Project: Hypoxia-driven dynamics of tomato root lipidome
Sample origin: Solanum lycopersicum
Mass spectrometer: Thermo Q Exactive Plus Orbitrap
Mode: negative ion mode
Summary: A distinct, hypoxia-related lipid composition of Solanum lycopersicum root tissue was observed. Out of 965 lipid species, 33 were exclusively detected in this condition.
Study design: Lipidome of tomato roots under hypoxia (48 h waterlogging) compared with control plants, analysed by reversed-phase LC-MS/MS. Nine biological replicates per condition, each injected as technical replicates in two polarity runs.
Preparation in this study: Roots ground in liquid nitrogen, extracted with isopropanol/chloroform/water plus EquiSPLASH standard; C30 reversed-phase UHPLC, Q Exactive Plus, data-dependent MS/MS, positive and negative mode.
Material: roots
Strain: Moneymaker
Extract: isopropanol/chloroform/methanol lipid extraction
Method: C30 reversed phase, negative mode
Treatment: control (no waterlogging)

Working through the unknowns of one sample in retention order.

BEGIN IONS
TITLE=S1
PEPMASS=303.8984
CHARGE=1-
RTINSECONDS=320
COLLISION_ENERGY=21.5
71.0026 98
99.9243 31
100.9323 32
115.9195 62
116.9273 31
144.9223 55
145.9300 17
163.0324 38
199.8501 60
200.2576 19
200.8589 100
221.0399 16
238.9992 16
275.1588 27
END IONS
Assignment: Likely inorganic or metal-containing ion.

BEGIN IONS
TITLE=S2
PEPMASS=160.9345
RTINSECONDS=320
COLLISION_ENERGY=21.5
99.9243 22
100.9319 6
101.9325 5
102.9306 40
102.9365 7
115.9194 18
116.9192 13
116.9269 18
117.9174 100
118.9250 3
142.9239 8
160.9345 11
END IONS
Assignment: Likely inorganic or metal-containing ion. The spectrum may be mixed.

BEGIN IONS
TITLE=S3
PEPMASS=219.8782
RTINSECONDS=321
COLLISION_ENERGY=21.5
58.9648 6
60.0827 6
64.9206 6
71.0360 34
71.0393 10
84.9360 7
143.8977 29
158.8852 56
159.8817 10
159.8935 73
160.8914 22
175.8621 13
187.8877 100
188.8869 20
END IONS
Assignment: Likely inorganic or metal-containing ion. The spectrum may be mixed.

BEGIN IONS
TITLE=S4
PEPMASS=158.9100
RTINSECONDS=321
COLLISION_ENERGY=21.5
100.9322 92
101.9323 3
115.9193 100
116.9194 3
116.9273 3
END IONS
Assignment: Likely inorganic or metal-containing ion. The spectrum may be mixed.

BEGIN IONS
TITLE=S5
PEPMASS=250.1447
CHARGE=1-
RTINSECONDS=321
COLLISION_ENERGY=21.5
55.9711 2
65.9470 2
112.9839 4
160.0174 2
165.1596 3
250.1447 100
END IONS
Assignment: Likely inorganic or metal-containing ion. A better scan would help confirm this.

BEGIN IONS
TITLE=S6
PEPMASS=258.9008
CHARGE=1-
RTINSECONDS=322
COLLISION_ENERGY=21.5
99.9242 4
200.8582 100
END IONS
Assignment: Likely inorganic or metal-containing ion. A better scan would help confirm this.

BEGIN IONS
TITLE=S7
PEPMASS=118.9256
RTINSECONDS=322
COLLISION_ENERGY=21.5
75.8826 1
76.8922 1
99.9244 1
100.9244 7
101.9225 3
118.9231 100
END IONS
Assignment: Likely inorganic or metal-containing ion. The spectrum may be mixed.

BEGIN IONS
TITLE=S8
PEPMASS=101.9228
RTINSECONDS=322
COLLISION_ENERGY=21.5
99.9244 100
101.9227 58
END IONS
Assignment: Likely inorganic or metal-containing ion. A better scan would help confirm this. The spectrum may be mixed.

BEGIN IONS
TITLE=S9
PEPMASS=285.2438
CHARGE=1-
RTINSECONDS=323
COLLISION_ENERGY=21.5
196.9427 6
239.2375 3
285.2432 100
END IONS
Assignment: The ion is C17H33O3-. A better scan would help confirm this.

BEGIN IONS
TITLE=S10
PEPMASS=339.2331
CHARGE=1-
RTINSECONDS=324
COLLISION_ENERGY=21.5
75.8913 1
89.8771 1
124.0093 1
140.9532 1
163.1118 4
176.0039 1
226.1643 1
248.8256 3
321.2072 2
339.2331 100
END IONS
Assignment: Tentatively 2,2`-Methylenebis(6-tert-butyl-p-cresol), Cc1cc(Cc2cc(C)cc(C(C)(C)C)c2O)c(O)c(C(C)(C)C)c1 (C23H32O2, [M-H]-).

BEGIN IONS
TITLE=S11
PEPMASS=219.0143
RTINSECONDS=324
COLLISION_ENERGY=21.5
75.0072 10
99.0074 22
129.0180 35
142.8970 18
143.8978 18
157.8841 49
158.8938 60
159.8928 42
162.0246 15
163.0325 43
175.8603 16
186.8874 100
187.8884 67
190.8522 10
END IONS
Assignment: Likely inorganic or metal-containing ion. The spectrum may be mixed.

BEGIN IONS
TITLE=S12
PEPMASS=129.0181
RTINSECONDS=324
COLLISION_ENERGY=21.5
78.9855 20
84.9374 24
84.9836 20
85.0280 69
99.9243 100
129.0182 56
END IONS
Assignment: Likely inorganic or metal-containing ion. The spectrum may be mixed.

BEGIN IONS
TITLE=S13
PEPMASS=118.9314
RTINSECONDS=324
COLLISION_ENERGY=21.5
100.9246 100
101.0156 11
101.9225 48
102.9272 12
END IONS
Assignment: Likely inorganic or metal-containing ion. A better scan would help confirm this. The spectrum may be mixed.

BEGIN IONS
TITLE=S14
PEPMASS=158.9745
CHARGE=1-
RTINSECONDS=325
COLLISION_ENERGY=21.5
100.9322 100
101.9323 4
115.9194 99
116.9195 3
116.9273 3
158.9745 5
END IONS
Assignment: Likely inorganic or metal-containing ion.

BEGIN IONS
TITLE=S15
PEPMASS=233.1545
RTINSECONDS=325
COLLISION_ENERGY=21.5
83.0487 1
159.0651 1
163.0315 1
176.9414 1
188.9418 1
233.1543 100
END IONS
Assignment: Tentative composition C15H21O2-. Another ion of the same compound would help confirm this.
